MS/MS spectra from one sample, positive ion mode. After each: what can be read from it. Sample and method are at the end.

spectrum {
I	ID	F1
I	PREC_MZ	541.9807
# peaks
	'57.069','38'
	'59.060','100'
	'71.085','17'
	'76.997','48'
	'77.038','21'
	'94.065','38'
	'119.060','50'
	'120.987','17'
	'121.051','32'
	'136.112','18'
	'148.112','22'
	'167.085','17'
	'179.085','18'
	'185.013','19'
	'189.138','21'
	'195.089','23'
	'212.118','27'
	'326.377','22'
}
Low-mass fragments fit 148.112 C10H14N+, 136.112 C9H14N+, 94.065 C6H8N+, 77.038 C6H5+, 71.085 C5H11+, 59.060 C2H7N2+. Elutes at 1268 s.

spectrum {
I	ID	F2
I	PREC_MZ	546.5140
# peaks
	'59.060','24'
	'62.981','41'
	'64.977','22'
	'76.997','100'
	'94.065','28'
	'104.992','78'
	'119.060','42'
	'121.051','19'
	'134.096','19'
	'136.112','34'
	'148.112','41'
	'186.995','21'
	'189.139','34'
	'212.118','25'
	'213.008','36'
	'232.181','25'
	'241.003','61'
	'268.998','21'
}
Low-mass fragments fit 148.112 C10H14N+, 136.112 C9H14N+, 119.060 C7H7N2+, 94.065 C6H8N+, 59.060 C2H7N2+. Elutes at 1282 s.

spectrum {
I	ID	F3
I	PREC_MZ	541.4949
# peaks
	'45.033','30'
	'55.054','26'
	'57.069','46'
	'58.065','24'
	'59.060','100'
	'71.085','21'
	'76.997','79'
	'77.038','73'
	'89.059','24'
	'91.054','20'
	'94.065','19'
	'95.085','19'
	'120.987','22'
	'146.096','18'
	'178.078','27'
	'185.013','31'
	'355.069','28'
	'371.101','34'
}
Low-mass fragments fit 95.085 C7H11+, 94.065 C6H8N+, 91.054 C7H7+, 89.059 C4H9O2+, 77.038 C6H5+, 71.085 C5H11+, 59.060 C2H7N2+. Elutes at 1259 s.

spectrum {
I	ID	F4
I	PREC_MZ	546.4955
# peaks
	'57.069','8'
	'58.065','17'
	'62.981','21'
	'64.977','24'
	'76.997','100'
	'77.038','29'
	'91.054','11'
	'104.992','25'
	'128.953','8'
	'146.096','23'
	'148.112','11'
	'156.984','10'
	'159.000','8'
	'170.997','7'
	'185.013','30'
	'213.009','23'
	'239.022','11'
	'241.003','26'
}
Low-mass fragments fit 148.112 C10H14N+, 91.054 C7H7+, 77.038 C6H5+, 58.065 C3H8N+. Elutes at 1283 s.

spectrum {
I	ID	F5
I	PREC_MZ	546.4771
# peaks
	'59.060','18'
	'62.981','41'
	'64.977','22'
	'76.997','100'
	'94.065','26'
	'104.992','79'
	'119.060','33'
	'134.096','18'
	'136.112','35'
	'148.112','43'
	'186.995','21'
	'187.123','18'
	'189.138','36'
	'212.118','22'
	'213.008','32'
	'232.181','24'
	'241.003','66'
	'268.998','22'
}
Low-mass fragments fit 148.112 C10H14N+, 136.112 C9H14N+, 119.060 C7H7N2+, 94.065 C6H8N+, 59.060 C2H7N2+. Elutes at 1282 s.

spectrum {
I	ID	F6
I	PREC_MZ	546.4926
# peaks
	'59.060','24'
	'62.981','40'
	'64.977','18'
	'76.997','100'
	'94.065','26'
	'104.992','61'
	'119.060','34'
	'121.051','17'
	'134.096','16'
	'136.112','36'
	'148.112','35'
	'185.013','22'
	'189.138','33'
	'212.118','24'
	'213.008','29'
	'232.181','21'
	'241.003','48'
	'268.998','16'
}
Low-mass fragments fit 148.112 C10H14N+, 136.112 C9H14N+, 119.060 C7H7N2+, 94.065 C6H8N+, 59.060 C2H7N2+. Elutes at 1281 s.

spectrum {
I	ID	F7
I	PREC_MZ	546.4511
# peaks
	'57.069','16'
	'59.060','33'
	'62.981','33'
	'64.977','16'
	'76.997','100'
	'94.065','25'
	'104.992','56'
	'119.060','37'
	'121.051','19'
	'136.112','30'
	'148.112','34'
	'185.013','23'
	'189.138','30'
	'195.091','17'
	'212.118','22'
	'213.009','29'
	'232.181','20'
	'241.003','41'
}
Low-mass fragments fit 148.112 C10H14N+, 136.112 C9H14N+, 119.060 C7H7N2+, 94.065 C6H8N+, 59.060 C2H7N2+. Elutes at 1280 s.

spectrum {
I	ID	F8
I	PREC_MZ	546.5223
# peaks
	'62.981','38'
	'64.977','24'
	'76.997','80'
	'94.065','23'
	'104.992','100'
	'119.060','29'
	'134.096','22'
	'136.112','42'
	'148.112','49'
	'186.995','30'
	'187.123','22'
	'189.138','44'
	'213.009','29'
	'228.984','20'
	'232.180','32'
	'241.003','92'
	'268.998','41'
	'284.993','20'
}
Low-mass fragments fit 148.112 C10H14N+, 136.112 C9H14N+, 119.060 C7H7N2+, 94.065 C6H8N+. Elutes at 1286 s.

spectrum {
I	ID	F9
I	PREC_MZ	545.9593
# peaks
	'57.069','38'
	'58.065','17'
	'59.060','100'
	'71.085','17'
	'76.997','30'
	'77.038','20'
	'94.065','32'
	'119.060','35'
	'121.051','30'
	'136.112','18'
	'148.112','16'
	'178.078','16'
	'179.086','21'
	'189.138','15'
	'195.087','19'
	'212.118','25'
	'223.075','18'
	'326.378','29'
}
Low-mass fragments fit 148.112 C10H14N+, 136.112 C9H14N+, 94.065 C6H8N+, 77.038 C6H5+, 71.085 C5H11+, 59.060 C2H7N2+, 58.065 C3H8N+. Elutes at 1258 s.

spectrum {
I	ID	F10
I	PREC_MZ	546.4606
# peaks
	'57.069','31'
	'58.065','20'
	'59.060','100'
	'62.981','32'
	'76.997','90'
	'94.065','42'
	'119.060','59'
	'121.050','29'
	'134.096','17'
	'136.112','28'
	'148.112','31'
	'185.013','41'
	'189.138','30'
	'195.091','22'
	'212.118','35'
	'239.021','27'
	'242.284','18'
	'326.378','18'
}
Low-mass fragments fit 148.112 C10H14N+, 136.112 C9H14N+, 119.060 C7H7N2+, 94.065 C6H8N+, 59.060 C2H7N2+, 58.065 C3H8N+. Elutes at 1275 s.

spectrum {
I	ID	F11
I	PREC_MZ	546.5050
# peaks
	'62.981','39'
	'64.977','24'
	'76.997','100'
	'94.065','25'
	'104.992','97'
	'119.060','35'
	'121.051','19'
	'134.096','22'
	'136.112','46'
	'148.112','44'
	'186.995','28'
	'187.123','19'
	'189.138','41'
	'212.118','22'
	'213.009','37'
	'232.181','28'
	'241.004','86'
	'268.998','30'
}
Low-mass fragments fit 148.112 C10H14N+, 136.112 C9H14N+, 119.060 C7H7N2+, 94.065 C6H8N+. Elutes at 1284 s.

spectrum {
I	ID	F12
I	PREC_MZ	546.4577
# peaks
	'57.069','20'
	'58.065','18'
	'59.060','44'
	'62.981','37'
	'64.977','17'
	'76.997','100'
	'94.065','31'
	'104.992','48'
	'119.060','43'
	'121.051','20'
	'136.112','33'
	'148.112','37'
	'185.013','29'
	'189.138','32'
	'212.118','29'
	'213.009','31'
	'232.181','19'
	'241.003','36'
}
Low-mass fragments fit 148.112 C10H14N+, 136.112 C9H14N+, 94.065 C6H8N+, 59.060 C2H7N2+, 58.065 C3H8N+. Elutes at 1279 s.

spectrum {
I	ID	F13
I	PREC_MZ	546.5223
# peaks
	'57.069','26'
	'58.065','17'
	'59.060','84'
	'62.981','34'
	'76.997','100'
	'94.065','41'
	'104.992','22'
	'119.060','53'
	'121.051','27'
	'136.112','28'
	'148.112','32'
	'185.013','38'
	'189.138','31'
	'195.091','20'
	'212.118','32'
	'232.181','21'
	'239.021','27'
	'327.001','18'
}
Low-mass fragments fit 148.112 C10H14N+, 136.112 C9H14N+, 119.060 C7H7N2+, 94.065 C6H8N+, 59.060 C2H7N2+, 58.065 C3H8N+. Elutes at 1276 s.

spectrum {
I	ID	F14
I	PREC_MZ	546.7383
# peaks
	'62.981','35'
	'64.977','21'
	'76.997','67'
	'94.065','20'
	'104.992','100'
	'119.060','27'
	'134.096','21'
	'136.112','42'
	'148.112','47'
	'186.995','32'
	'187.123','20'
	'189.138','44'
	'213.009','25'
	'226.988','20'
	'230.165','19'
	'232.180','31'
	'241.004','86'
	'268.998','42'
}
Low-mass fragments fit 148.112 C10H14N+, 136.112 C9H14N+, 119.060 C7H7N2+, 94.065 C6H8N+. Elutes at 1287 s.

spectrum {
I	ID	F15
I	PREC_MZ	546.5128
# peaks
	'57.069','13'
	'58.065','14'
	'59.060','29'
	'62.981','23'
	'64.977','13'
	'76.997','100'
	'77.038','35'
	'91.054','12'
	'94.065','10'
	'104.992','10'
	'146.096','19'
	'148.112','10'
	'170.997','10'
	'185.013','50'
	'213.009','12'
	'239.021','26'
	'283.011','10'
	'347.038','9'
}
Low-mass fragments fit 148.112 C10H14N+, 94.065 C6H8N+, 91.054 C7H7+, 77.038 C6H5+, 59.060 C2H7N2+, 58.065 C3H8N+. Elutes at 1279 s.

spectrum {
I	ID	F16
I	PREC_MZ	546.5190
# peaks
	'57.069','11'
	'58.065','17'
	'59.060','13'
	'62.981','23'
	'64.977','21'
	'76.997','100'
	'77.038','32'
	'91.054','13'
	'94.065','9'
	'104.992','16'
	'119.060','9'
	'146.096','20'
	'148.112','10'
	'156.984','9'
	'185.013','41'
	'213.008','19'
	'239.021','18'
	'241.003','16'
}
Low-mass fragments fit 148.112 C10H14N+, 119.060 C7H7N2+, 94.065 C6H8N+, 91.054 C7H7+, 77.038 C6H5+, 59.060 C2H7N2+, 58.065 C3H8N+. Elutes at 1281 s.

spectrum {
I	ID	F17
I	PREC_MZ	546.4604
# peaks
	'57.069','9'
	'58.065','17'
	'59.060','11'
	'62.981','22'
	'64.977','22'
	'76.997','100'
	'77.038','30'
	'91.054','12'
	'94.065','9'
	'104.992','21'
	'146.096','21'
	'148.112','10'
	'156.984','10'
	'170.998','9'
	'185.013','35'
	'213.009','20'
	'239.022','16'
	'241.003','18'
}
Low-mass fragments fit 148.112 C10H14N+, 94.065 C6H8N+, 91.054 C7H7+, 77.038 C6H5+, 59.060 C2H7N2+, 58.065 C3H8N+. Elutes at 1282 s.

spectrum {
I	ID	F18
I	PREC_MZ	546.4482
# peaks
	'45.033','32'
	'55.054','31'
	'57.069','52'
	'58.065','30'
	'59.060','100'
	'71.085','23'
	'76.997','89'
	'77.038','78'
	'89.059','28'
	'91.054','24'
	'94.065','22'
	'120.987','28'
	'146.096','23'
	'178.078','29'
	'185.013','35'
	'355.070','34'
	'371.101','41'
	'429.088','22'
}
Low-mass fragments fit 94.065 C6H8N+, 91.054 C7H7+, 89.059 C4H9O2+, 77.038 C6H5+, 71.085 C5H11+, 59.060 C2H7N2+, 58.065 C3H8N+. Elutes at 1261 s.

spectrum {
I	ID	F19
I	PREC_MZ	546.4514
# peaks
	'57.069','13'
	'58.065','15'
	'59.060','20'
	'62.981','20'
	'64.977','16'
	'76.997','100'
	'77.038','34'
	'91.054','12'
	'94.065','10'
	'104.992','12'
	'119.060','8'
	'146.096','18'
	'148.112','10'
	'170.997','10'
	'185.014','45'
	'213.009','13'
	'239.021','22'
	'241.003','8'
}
Low-mass fragments fit 148.112 C10H14N+, 119.060 C7H7N2+, 94.065 C6H8N+, 91.054 C7H7+, 77.038 C6H5+, 59.060 C2H7N2+, 58.065 C3H8N+. Elutes at 1280 s.

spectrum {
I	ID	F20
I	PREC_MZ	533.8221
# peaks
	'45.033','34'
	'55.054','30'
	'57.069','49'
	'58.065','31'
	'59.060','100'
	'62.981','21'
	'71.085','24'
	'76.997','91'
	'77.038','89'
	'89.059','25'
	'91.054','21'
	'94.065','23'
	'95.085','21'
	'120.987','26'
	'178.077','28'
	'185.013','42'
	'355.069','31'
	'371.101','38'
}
Low-mass fragments fit 95.085 C7H11+, 94.065 C6H8N+, 91.054 C7H7+, 89.059 C4H9O2+, 77.038 C6H5+, 71.085 C5H11+, 59.060 C2H7N2+, 58.065 C3H8N+. Elutes at 1265 s.

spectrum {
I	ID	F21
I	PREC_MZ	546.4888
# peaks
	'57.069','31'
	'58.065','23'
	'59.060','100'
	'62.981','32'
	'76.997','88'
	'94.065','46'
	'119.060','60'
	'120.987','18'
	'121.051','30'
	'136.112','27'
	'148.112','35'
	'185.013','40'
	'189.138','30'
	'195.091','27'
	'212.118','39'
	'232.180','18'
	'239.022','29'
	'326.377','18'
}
Low-mass fragments fit 148.112 C10H14N+, 136.112 C9H14N+, 119.060 C7H7N2+, 94.065 C6H8N+, 59.060 C2H7N2+, 58.065 C3H8N+. Elutes at 1274 s.

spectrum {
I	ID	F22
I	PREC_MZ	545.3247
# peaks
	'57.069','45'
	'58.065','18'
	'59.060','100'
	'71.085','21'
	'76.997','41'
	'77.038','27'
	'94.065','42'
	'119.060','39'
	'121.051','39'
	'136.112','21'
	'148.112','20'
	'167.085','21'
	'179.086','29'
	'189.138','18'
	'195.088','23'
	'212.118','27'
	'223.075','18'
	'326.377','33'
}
Low-mass fragments fit 148.112 C10H14N+, 136.112 C9H14N+, 94.065 C6H8N+, 77.038 C6H5+, 71.085 C5H11+, 59.060 C2H7N2+, 58.065 C3H8N+. Elutes at 1262 s.

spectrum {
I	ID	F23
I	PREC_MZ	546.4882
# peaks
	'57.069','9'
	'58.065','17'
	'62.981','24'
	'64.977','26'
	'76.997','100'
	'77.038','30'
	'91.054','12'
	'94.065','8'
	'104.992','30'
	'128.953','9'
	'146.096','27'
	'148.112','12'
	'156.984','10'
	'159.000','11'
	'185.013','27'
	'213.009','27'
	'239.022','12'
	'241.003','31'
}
Low-mass fragments fit 148.112 C10H14N+, 94.065 C6H8N+, 91.054 C7H7+, 77.038 C6H5+, 58.065 C3H8N+. Elutes at 1284 s.

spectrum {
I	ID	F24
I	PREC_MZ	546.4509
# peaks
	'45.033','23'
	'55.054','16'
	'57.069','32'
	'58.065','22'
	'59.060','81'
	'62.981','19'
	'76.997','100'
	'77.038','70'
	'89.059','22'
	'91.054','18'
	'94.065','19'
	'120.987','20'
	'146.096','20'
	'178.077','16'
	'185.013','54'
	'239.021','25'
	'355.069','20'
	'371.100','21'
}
Low-mass fragments fit 94.065 C6H8N+, 91.054 C7H7+, 89.059 C4H9O2+, 77.038 C6H5+, 59.060 C2H7N2+, 58.065 C3H8N+. Elutes at 1272 s.

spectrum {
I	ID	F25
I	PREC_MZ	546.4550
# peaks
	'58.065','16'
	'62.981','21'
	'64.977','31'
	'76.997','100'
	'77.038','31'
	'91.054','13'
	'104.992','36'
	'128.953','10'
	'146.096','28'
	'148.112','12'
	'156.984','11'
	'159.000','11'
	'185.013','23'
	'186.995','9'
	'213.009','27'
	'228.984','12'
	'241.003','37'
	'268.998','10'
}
Low-mass fragments fit 148.112 C10H14N+, 91.054 C7H7+, 77.038 C6H5+, 58.065 C3H8N+. Elutes at 1286 s.

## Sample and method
Source given for the study: Water
Study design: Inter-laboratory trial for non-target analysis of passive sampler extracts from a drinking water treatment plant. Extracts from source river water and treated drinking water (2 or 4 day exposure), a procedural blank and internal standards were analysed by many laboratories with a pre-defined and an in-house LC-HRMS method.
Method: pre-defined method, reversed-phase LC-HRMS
Material: drinking water passive sampler extract
MassIVE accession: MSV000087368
